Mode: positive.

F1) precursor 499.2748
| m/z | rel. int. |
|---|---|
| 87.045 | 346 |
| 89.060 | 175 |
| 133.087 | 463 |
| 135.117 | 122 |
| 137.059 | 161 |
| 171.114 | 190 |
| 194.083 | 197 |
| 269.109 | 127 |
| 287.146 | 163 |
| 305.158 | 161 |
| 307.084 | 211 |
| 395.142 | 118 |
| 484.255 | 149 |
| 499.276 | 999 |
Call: Tentative composition C22H43O12+. A better scan would help confirm this. Retention 240 s.

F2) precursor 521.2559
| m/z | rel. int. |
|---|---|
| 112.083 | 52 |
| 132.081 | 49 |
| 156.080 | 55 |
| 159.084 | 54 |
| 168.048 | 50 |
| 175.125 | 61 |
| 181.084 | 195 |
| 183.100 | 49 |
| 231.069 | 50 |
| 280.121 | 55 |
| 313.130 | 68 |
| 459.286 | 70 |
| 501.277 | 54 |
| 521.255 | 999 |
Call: By mass alone: 132.081 C9H10N+. Retention 241 s.

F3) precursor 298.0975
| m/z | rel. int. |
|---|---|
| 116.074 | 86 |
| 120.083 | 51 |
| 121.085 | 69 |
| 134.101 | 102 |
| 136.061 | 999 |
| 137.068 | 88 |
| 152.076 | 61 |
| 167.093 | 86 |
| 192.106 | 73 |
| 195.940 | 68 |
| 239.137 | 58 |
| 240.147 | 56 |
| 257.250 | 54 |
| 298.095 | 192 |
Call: The ion is C11H16N5O3S+. A better scan would help confirm this. Retention 242 s.

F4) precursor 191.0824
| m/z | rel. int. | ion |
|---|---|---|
| 81.035 | 17 |  |
| 99.047 | 18 |  |
| 111.080 | 17 |  |
| 117.061 | 20 |  |
| 118.062 | 24 |  |
| 120.085 | 39 |  |
| 145.077 | 173 | C9H9N2+ (loss of CH2O2) |
| 146.060 | 30 |  |
| 146.082 | 48 |  |
| 162.094 | 17 |  |
| 169.948 | 17 |  |
| 173.071 | 821 | C10H9N2O+ (loss of H2O) |
| 174.074 | 84 |  |
| 191.082 | 999 | precursor |
Call: C10H11N2O2+; most likely C10H10N2O2 as [M+H]+. No structure assigned. A better scan would help confirm this. (p = 0.83). Retention 243 s.
Chance of each structure for C10H10N2O2 [M+H]+: Procodazole, O=C(O)CCc1nc2ccccc2[nH]1 (18%); 2-[(1S)-1-hydroxyethyl]-1H-quinazolin-4-one, CC(O)c1nc(O)c2ccccc2n1 (3%); something else (79%)

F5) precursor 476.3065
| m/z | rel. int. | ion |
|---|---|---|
| 89.060 | 315 | C4H9O2+ (*CCOCCO) |
| 103.040 | 189 | C4H7O3+ |
| 133.087 | 500 | C6H13O3+ (*CCOCCOCCO) |
| 166.065 | 102 |  |
| 175.121 | 144 |  |
| 176.100 | 92 |  |
| 177.113 | 305 | C8H17O4+ (*CCOCCOCCOCCO) |
| 184.074 | 169 | C9H12O4+• |
| 247.111 | 90 |  |
| 265.165 | 189 |  |
| 317.158 | 90 |  |
| 459.283 | 999 | C20H43O11+ (loss of NH3) |
| 460.286 | 307 |  |
| 476.310 | 640 | precursor |
Call: [M+NH4]+ of C20H42O11, probably decaethylene glycol, OCCOCCOCCOCCOCCOCCOCCOCCOCCOCCO. (p = 0.83). Retention 243 s.
Chance of each structure for C20H42O11 [M+NH4]+: decaethylene glycol, OCCOCCOCCOCCOCCOCCOCCOCCOCCOCCO (83%); something else (17%)

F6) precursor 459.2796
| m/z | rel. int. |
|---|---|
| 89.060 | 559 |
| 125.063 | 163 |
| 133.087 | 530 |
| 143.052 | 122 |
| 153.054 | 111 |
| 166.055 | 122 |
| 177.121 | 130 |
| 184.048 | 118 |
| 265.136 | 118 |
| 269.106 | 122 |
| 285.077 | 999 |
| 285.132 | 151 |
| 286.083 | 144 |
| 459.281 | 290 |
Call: The ion is C20H43O11+. A better scan would help confirm this. Much of the strong signal is not assigned to this ion. Retention 244 s.

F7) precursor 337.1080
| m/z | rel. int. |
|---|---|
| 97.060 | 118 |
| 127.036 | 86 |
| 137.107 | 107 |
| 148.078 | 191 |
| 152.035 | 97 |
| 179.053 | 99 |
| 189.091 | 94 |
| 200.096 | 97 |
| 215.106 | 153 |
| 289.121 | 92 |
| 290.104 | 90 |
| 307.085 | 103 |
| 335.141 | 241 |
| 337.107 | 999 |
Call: By mass alone: 137.107 C8H13N2+. Retention 244 s.

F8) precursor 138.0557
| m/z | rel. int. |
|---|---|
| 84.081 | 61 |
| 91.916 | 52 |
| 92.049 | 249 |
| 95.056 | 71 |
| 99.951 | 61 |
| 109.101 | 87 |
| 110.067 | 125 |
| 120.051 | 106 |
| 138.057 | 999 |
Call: Tentative composition C7H8NO2+. May be an in-source fragment. Retention 245 s.

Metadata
Species: Mus musculus
Mass spectrometer: maXis 4G
Preparation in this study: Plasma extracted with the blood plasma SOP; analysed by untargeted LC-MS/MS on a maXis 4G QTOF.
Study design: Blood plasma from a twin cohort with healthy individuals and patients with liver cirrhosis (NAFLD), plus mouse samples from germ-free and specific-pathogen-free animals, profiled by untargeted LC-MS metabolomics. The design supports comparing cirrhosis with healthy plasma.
Sample: group: germ-free mouse
Study: Nobel twin study blood plasma
MassIVE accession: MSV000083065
